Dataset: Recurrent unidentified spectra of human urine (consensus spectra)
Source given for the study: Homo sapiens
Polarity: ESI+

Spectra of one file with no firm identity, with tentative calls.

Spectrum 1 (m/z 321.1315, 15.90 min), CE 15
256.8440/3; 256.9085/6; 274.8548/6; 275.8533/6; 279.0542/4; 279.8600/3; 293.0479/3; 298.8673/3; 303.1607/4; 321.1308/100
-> Ion formula probably C12H26KO7+. Another ion of the same compound would help confirm this.

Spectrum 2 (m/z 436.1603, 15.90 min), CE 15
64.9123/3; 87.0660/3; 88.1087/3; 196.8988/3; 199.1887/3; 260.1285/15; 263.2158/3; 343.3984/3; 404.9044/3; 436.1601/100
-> Composition C21H26NO9+; not identified further. A better scan would help confirm this.

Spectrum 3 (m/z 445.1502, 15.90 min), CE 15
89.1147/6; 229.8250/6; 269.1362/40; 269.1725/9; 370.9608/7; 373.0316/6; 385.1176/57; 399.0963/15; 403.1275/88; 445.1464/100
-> Formula: undetermined. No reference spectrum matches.

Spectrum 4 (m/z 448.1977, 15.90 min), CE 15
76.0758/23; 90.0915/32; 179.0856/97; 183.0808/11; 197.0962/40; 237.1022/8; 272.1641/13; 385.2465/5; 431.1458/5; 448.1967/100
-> Low-mass fragments fit 90.0915 C4H12NO+, 76.0758 C3H10NO+. Formula: undetermined. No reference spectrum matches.

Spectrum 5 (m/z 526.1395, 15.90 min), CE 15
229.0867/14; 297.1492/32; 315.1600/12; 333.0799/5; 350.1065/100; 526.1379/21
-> Neutral losses: C6H8O6 to 350.1065. Formula: undetermined. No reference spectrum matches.

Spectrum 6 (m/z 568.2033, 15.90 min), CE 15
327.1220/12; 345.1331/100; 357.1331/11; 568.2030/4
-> Ion formula probably C26H34NO13+. Confidence 0.71.
Peak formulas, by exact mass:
  m/z 345.1331 C19H21O6+
  m/z 357.1331 C20H21O6+
  m/z 568.2030 precursor

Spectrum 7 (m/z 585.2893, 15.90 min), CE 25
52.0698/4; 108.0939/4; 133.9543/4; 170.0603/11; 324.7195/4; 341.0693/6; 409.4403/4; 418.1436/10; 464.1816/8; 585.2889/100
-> Ion formula probably C24H50KO13+. Another ion of the same compound would help confirm this.

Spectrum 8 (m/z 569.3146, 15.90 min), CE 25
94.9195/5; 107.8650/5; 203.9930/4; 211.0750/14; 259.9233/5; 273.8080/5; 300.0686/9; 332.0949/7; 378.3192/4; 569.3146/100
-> Ion formula probably C24H50NaO13+. Another ion of the same compound would help confirm this.

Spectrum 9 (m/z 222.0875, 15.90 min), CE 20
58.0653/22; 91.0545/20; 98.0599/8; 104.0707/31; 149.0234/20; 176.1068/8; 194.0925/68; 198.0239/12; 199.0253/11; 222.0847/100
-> Neutral losses: CO to 194.0925. Ranked ion formulas (unconfirmed): C10H12N3O3+, score 0.92. The first would be C10H11N3O3 as [M+H]+. Assuming C10H12N3O3+: main product ions: 194.0925 C9H12N3O2+, 149.0234 C8H5O3+, 98.0599 C5H8NO+, 91.0545 C7H7+, 58.0653 C3H8N+. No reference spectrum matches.

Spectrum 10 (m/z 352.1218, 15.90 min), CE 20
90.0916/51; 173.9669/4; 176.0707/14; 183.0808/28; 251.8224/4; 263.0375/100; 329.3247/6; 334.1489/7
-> Ion formula probably C17H22NO5S+. Confidence 0.62.
Possible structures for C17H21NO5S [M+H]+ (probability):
  CN(C)CCOC(c1ccccc1)c1ccc(OS(=O)(=O)O)cc1 (in silico), p=0.11
  not listed, p=0.89
Peak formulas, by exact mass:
  m/z 90.0916 C4H12NO+
  m/z 176.0707 C10H10NO2+ (C7H12O3S lost)
  m/z 183.0808 C13H11O+ (C4H11NO4S lost)
  m/z 263.0375 C13H11O4S+ (C4H11NO lost)

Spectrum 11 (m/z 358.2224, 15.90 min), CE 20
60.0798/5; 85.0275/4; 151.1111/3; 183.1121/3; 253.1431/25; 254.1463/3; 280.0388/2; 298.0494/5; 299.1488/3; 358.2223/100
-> Neutral losses: C3H9N to 299.1488. Ranked ion formulas (unconfirmed): C18H32NO6+, score 0.22. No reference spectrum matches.

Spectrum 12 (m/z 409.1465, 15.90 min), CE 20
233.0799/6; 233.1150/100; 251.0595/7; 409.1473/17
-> Ion formula probably C18H26NaO9+. Another ion of the same compound would help confirm this. Confidence 0.57.
Peak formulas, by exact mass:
  m/z 233.1150 C12H18NaO3+ (C6H8O6 lost)
  m/z 409.1473 precursor

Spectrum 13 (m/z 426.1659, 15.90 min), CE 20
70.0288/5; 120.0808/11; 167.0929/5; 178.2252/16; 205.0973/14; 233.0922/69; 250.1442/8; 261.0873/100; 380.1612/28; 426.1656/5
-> Ion C22H24N3O6+, likely [M+H]+ of C22H23N3O6; structure open. Confidence 0.70.
Peak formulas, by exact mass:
  m/z 70.0288 C3H4NO+
  m/z 120.0808 C8H10N+
  m/z 205.0973 C11H13N2O2+
  m/z 233.0922 C12H13N2O3+ (C10H11NO3 lost)
  m/z 250.1442 C14H20NO3+ (C8H4N2O3 lost)
  m/z 261.0873 C13H13N2O4+ (C9H11NO2 lost)
  m/z 380.1612 C21H22N3O4+ (CH2O2 lost)
  m/z 426.1656 precursor

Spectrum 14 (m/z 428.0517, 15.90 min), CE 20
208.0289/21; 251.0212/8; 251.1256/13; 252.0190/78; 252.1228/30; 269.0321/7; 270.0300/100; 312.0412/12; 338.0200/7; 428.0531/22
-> Neutral losses: C6H8O6 to 252.0190. Formula: undetermined. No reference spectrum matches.

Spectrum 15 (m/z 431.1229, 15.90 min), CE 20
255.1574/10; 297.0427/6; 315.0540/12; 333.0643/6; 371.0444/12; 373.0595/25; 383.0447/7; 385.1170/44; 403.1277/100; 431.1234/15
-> Ion formula probably C22H20N2NaO6+. Another ion of the same compound would help confirm this. Confidence 0.70.
Peak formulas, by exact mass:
  m/z 385.1170 C21H18N2NaO4+ (CH2O2 lost)
  m/z 403.1277 C21H20N2NaO5+ (CO lost)
  m/z 431.1234 precursor

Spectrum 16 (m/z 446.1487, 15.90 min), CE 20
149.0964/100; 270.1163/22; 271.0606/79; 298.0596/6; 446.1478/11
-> Neutral losses: C6H8O6 to 270.1163. Low-mass fragments fit 149.0964 C10H13O+. Ranked ion formulas (unconfirmed): C21H25N3O6P+, score 0.14. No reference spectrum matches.

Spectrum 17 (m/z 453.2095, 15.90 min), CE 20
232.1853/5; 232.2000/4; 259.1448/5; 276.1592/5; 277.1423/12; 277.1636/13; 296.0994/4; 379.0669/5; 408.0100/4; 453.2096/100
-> Composition C18H38KO10+; not identified further. Another ion of the same compound would help confirm this.

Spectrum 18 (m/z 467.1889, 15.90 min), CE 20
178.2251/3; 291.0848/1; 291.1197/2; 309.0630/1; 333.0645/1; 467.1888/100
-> Ion formula probably C21H32NaO10+. A better scan would help confirm this.

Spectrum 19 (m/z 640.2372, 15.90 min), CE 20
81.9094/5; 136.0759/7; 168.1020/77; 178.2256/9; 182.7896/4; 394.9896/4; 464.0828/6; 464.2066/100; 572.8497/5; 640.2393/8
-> Low-mass fragments fit 136.0759 C8H10NO+. Ranked ion formulas (unconfirmed): C31H39NNaO12+, score 0.18. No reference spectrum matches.

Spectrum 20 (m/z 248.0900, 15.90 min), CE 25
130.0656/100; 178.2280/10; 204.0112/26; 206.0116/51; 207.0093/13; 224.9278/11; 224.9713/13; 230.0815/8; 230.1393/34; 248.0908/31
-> Formula: undetermined. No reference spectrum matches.

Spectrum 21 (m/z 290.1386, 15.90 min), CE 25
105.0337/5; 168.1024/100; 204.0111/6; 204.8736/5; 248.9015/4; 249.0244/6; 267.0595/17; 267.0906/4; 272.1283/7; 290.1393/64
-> Ion C16H20NO4+, likely [M+H]+ of C16H19NO4; structure open. A better scan would help confirm this. Confidence 0.91.
Possible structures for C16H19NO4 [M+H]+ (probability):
  Benzoylecgonine, CN1C2CCC1C(C(=O)O)C(OC(=O)c1ccccc1)C2, p=0.39
  Norcocaine, COC(=O)C1C2CCC(CC1OC(=O)c1ccccc1)N2, p=0.04
  not listed, p=0.57
Peak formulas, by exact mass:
  m/z 105.0337 C7H5O+ (C9H15NO3 lost)
  m/z 168.1024 C9H14NO2+ (C7H6O2 lost)
  m/z 272.1283 C16H18NO3+ (H2O lost)
  m/z 290.1393 precursor

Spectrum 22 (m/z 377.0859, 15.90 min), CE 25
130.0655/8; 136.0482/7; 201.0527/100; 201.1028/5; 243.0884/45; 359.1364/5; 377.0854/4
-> Neutral losses: C6H8O6 to 201.0527. Low-mass fragments fit 130.0655 C9H8N+. Formula: undetermined. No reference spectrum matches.

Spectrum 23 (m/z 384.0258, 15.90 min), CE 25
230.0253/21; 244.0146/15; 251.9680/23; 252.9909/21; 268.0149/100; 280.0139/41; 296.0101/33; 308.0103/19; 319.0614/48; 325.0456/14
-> Formula: undetermined. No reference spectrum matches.

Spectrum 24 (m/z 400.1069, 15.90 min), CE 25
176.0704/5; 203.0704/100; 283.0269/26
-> Ranked ion formulas (unconfirmed): C17H22NO8S+, score 0.59. Assuming C17H22NO8S+: fragments: 283.0269 C12H11O6S+, 203.0704 C12H11O3+, 176.0704 C10H10NO2+. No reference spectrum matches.

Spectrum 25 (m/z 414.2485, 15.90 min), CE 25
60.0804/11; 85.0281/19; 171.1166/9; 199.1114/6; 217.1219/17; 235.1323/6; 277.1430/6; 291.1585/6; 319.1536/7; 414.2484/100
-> Low-mass fragments fit 171.1166 C13H15+, 85.0281 C4H5O2+, 60.0804 C3H10N+. Possible markers: 85.0281 (the acylcarnitine marker). Formula: undetermined. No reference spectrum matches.

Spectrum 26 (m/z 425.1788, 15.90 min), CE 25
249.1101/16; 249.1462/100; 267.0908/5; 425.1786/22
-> Ion C19H30NaO9+, likely [M+Na]+ of C19H30O9; structure open. Confidence 0.89.
Peak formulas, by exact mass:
  m/z 249.1101 C12H18NaO4+ (C7H12O5 lost)
  m/z 249.1462 C13H22NaO3+ (C6H8O6 lost)
  m/z 425.1786 precursor

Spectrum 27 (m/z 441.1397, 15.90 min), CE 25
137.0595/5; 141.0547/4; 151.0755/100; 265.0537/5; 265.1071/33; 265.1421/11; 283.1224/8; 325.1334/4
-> Neutral losses: C6H8O6 to 265.1071. Low-mass fragments fit 151.0755 C9H11O2+. Formula: undetermined. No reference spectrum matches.

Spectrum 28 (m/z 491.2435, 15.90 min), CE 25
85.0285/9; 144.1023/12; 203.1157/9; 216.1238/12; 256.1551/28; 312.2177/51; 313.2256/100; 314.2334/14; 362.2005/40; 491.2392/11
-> Neutral losses: C5H7NO3 to 362.2005. Low-mass fragments fit 144.1023 C7H14NO2+, 85.0285 C4H5O2+. Formula: undetermined. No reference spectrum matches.

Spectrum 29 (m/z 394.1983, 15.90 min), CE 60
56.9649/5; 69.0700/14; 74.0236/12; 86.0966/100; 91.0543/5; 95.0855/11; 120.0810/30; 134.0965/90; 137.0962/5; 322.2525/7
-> Ion C19H28N3O6+, likely [M+H]+ of C19H27N3O6; structure open. Confidence 0.78.
Peak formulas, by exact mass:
  m/z 69.0700 C5H9+
  m/z 74.0236 C2H4NO2+
  m/z 86.0966 C5H12N+
  m/z 91.0543 C7H7+
  m/z 95.0855 C7H11+
  m/z 120.0810 C8H10N+
  m/z 134.0965 C9H12N+
  m/z 137.0962 C9H13O+

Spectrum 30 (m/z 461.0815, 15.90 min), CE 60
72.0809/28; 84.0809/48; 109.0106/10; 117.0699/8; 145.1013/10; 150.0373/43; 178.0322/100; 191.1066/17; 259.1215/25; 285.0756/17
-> Ion C19H22N2NaO6S2+, likely [M+Na]+ of C19H22N2O6S2; structure open. Class: Benzothiazepines. A better scan would help confirm this. Confidence 0.88.
Peak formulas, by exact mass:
  m/z 72.0809 C4H10N+
  m/z 84.0809 C5H10N+
  m/z 109.0106 C6H5S+
  m/z 117.0699 C9H9+
  m/z 145.1013 C11H13+
  m/z 150.0373 C8H8NS+
  m/z 191.1066 C12H15O2+
  m/z 259.1215 C16H16N2Na+

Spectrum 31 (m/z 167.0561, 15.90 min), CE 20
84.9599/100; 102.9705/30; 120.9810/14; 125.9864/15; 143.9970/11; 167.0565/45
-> Ion C6H7N4O2+, likely [M+H]+ of C6H6N4O2; structure open. Much of the strong signal is not assigned to this ion.

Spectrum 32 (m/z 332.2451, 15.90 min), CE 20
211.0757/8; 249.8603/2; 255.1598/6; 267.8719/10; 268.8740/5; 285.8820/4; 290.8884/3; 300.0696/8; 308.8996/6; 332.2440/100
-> Formula: undetermined. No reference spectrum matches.

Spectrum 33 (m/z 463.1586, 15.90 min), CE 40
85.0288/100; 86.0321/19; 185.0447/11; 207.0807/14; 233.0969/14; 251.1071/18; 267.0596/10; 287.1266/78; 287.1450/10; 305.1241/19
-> Ion C21H28NaO10+, likely [M+Na]+ of C21H28O10; structure open. Confidence 0.88.
Peak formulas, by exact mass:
  m/z 85.0288 C4H5O2+
  m/z 185.0447 C8H9O5+
  m/z 207.0807 C15H11O+
  m/z 233.0969 C17H13O+
  m/z 251.1071 C17H15O2+
  m/z 287.1266 C15H20NaO4+ (C6H8O6 lost)
  m/z 305.1241 C13H21O8+ (C8H7NaO2 lost)

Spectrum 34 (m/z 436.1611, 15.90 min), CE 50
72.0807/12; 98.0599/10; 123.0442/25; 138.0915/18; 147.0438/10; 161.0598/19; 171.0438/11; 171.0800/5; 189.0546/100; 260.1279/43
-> Ion C21H26NO9+, likely [M+H]+ of C21H25NO9; structure open. Confidence 0.85.
Peak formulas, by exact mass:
  m/z 72.0807 C4H10N+
  m/z 98.0599 C5H8NO+
  m/z 123.0442 C7H7O2+
  m/z 138.0915 C8H12NO+
  m/z 147.0438 C9H7O2+
  m/z 161.0598 C10H9O2+
  m/z 171.0438 C11H7O2+
  m/z 171.0800 C12H11O+
  m/z 189.0546 C11H9O3+
  m/z 260.1279 C15H18NO3+ (C6H8O6 lost)
